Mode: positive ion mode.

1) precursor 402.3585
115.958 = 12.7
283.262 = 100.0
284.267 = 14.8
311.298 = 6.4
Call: Composition C23H48NO4+; not identified further. A better scan would help confirm this. RT 7.5 min.

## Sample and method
Source given for the study: food metagenome
MS platform: maXis
Study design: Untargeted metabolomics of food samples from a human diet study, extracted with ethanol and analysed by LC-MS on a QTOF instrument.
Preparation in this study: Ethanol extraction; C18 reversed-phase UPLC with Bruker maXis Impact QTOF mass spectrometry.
Extract: ethanol
Material: food
Method: C18 RP-UPLC, Bruker maXis Impact QTOF
Data set: ONR - Human Diet - QTOF
